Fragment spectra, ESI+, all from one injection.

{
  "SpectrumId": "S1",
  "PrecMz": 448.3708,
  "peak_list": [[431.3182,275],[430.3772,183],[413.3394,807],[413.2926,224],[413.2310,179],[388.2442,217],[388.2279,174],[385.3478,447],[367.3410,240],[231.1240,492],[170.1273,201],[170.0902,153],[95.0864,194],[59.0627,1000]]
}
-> Small ions: 95.0864 C7H11+. It comes off at 2.4 min.

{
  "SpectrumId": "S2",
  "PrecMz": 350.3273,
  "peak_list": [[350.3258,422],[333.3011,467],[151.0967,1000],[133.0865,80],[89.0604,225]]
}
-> [M+NH4]+ of C19H40O4; a weak lead is 2-[2-(2-tridecoxyethoxy)ethoxy]ethanol, CCCCCCCCCCCCCOCCOCCOCCO or something close to it. Class: Organooxygen compounds. It comes off at 2.3 min.
Candidates for C19H40O4 [M+NH4]+, with the chance of each: 2-[2-(2-tridecoxyethoxy)ethoxy]ethanol, CCCCCCCCCCCCCOCCOCCOCCO (0.51) | none of these (0.49)
Peaks: 151.0967 C6H15O4+ | 333.3011 C19H41O4+ | 350.3258 C19H44NO4+ precursor

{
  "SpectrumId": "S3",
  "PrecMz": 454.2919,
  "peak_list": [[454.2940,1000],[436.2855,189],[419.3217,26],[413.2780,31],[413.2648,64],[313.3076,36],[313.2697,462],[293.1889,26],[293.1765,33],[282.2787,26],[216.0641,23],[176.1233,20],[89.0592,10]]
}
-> Ion formula C21H45NO7P+; adduct and structure open. This scan alone may not settle the call. It comes off at 1.7 min.

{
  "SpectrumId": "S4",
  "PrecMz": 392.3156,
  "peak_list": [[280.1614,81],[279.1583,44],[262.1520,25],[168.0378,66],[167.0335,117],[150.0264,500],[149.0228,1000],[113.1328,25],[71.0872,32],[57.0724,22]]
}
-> Ion formula probably C24H42NO3+. This spectrum alone may not be enough to confirm it. It comes off at 3.8 min.
Peaks: 149.0228 C8H5O3+

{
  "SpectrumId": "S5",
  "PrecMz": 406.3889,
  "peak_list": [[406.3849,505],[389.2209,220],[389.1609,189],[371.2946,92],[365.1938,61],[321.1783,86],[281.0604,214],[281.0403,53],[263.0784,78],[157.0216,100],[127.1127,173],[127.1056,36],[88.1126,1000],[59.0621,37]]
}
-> Small ions: 127.1127 C8H15O+, 88.1126 C5H14N+. It comes off at 1.8 min.

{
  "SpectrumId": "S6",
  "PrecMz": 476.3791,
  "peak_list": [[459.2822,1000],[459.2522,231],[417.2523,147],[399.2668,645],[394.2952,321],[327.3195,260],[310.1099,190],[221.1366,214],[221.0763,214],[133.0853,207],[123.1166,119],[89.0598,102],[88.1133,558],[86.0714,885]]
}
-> Small ions: 123.1166 C9H15+, 89.0598 C4H9O2+, 88.1133 C5H14N+. It comes off at 3.6 min.

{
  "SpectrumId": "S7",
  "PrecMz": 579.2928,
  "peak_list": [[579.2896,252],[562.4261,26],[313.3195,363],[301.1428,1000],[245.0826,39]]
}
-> Ion formula probably C32H44NaO8+. This scan alone may not settle the call. It comes off at 1.1 min.

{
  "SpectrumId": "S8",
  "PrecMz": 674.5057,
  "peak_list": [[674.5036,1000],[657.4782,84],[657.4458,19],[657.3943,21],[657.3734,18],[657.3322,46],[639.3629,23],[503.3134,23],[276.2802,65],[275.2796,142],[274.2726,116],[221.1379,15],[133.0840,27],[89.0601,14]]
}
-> Losses from the precursor: NH3 to 657.4782. Small ions: 89.0601 C4H9O2+. It comes off at 1.1 min.

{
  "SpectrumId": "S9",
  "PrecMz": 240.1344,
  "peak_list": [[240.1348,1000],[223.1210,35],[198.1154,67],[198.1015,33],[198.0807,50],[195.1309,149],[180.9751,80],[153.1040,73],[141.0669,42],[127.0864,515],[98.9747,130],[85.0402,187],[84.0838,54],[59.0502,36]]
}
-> Small ions: 85.0402 C3H5N2O+, 59.0502 C3H7O+. It comes off at 3.0 min.

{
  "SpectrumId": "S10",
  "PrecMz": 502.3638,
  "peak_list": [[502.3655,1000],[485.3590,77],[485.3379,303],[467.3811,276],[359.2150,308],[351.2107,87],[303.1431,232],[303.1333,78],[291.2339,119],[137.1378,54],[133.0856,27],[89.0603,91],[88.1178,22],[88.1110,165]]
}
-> Losses from the precursor: NH3 to 485.3379. Small ions: 89.0603 C4H9O2+, 88.1110 C5H14N+. Commonly read as 89.0603 (polyethylene glycol unit), though other structures fit. It comes off at 2.9 min.

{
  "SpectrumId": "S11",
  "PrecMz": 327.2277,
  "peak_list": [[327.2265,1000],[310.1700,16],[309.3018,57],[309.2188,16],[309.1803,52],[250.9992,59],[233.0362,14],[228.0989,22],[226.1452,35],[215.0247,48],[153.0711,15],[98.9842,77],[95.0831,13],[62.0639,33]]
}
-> Losses from the precursor: H2O to 309.2188. It comes off at 2.5 min.

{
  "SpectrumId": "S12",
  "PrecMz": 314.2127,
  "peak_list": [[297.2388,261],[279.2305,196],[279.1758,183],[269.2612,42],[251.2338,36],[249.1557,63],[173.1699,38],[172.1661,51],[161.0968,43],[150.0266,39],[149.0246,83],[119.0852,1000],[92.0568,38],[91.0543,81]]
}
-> Candidate ion formulas, none certain: C20H28NO2+ (37% of fragment height). Losses from the precursor: H2O + NH3 to 279.1758. Small ions: 119.0852 C9H11+, 91.0543 C7H7+. It comes off at 1.3 min.

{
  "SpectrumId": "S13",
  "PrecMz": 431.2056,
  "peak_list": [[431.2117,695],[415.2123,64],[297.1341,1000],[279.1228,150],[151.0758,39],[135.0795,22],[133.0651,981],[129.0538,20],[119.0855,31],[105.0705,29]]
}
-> Candidate ion formulas, none certain: C24H31O7+ (90% of fragment height). The first would be C24H30O7 as [M+H]+. Under C24H31O7+: fragments: 297.1341 C15H21O6+, 279.1228 C15H19O5+, 133.0651 C9H9O+. It comes off at 0.6 min.

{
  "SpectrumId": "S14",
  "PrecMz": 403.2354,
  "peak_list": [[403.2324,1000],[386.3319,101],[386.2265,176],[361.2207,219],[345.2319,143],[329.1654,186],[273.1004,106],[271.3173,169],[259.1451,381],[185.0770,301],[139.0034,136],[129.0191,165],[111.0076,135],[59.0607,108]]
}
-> Ion formula probably C24H32N2NaO2+. This scan alone may not settle the call. It comes off at 1.4 min.

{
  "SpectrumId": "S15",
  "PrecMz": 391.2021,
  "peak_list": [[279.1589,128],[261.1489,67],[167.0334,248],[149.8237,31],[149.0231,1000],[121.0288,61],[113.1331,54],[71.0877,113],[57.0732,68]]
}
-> Candidate ion formulas, none certain: C22H32O4P+ (78% of fragment height). Small ions: 113.1331 C8H17+. It comes off at 4.1 min.

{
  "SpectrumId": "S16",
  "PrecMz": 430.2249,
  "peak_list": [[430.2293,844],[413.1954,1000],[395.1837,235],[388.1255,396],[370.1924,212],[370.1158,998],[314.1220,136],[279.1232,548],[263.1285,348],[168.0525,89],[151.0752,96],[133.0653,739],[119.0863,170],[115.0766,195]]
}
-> Small ions: 119.0863 C9H11+. It comes off at 0.8 min.

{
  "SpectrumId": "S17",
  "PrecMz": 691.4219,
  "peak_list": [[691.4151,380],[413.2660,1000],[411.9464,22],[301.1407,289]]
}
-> Ion formula probably C40H60NaO8+. This scan alone may not settle the call. It comes off at 3.6 min.
Peaks: 301.1407 C16H22NaO4+ | 691.4151 C40H60NaO8+ precursor

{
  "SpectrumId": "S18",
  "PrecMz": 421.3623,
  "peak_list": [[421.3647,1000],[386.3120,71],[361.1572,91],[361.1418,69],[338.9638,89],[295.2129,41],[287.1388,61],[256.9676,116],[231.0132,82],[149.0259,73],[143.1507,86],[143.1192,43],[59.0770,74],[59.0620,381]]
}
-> Ion formula probably C22H49N2O5+. This ion alone may not settle the call. It comes off at 1.9 min.

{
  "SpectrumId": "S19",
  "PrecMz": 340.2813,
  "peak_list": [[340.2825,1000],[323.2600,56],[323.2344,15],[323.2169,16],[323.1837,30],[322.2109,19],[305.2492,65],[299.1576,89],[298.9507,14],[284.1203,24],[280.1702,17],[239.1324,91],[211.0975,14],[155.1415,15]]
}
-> Unknown. It comes off at 1.0 min.

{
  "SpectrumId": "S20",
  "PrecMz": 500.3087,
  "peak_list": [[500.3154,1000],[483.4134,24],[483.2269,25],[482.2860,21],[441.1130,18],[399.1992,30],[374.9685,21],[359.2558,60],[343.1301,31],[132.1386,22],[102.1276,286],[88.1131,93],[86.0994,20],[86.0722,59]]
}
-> Small ions: 132.1386 C7H18NO+, 102.1276 C6H16N+, 88.1131 C5H14N+. It comes off at 0.9 min.

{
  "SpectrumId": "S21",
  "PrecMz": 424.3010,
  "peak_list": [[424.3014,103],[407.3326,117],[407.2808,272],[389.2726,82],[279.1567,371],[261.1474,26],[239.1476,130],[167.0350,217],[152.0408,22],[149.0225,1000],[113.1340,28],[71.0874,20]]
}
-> Ion formula probably C24H42NO5+. This ion alone may not settle the call. It comes off at 2.0 min.
Peaks: 149.0225 C8H5O3+ | 167.0350 C8H7O4+ | 407.2808 C24H39O5+ | 424.3014 C24H42NO5+ precursor

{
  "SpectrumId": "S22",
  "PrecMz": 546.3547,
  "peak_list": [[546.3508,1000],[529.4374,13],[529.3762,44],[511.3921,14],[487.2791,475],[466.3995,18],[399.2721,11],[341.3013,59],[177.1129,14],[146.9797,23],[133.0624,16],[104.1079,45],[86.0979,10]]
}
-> Probably LPC 18:0, C26H54NO7P, as [M+Na]+. It comes off at 2.3 min.
Peaks: 104.1079 C5H14NO+ | 487.2791 C23H45NaO7P+ | 546.3508 C26H54NNaO7P+ precursor

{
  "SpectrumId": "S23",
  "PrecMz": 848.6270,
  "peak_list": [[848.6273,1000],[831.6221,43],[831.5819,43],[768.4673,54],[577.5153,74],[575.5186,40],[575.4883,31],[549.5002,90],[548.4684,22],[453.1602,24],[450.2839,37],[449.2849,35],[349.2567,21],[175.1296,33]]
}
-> Ion formula probably C42H90NO15+. This spectrum alone may not be enough to confirm it. It comes off at 1.2 min.

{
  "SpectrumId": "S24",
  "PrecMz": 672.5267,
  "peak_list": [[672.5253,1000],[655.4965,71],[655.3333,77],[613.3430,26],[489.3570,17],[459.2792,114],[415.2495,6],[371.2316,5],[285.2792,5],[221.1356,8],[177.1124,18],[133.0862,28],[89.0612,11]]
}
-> Ion C34H74NO11+, likely [M+NH4]+ of C34H70O11; structure open. It comes off at 2.4 min.
Candidates for C34H70O11 [M+NH4]+, with the chance of each: CCCCCCCCCCCCCCOCCOCCOCCOCCOCCOCCOCCOCCOCCOCCO (0.35) | CCCCCCCCCCCCC(C)OCCOCCOCCOCCOCCOCCOCCOCCOCCOCCO (in silico) (0.05) | none of these (0.60)
Peaks: 133.0862 C6H13O3+ | 177.1124 C8H17O4+ | 285.2792 C18H37O2+ | 459.2792 C20H43O11+ | 655.4965 C34H71O11+ | 672.5253 C34H74NO11+ precursor

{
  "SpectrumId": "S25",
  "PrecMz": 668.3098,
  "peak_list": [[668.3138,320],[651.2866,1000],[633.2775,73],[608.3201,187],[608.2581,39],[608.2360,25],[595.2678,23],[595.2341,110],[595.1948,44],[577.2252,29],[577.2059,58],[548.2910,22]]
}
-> Candidate ion formulas, none certain: C36H44F2N3O7+ (79% of fragment height). Losses from the precursor: NH3 to 651.2866. It comes off at 2.0 min.

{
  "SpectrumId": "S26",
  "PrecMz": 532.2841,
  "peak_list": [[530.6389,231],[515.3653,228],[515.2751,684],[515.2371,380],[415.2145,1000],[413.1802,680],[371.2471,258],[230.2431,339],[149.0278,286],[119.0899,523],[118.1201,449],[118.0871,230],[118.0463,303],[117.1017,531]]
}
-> Small ions: 118.0871 C5H12NO2+, 117.1017 C5H13N2O+. It comes off at 0.9 min.

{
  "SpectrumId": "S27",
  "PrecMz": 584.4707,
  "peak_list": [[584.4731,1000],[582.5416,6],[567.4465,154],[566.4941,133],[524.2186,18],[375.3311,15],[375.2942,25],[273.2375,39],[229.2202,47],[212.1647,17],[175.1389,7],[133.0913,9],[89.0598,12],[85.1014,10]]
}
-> Ion formula probably C30H66NO9+. This spectrum alone may not be enough to confirm it. It comes off at 2.0 min.

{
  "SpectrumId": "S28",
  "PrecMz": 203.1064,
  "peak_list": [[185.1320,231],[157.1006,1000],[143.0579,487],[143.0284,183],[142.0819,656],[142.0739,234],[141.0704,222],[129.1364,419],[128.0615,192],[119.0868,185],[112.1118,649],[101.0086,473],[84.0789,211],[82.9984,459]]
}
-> Losses from the precursor: CH2O2 to 157.1006. Small ions: 157.1006 C12H13+, 141.0704 C11H9+, 112.1118 C7H14N+. It comes off at 1.6 min.

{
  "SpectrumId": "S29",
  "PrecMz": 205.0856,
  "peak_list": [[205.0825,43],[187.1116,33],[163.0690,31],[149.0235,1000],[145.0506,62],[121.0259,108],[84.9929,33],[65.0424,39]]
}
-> Likely Monobutyl phthalate, CCCCOC(=O)c1ccccc1C(=O)O (C12H14O4, [M+H-H2O]+). This scan alone may not settle the call. It comes off at 2.5 min.
Candidates for C12H14O4 [M+H-H2O]+, with the chance of each: Monobutyl phthalate, CCCCOC(=O)c1ccccc1C(=O)O (0.74) | none of these (0.26)
Peaks: 149.0235 C8H5O3+

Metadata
Run type: pooled QC
Method: positive mode QTOF
Data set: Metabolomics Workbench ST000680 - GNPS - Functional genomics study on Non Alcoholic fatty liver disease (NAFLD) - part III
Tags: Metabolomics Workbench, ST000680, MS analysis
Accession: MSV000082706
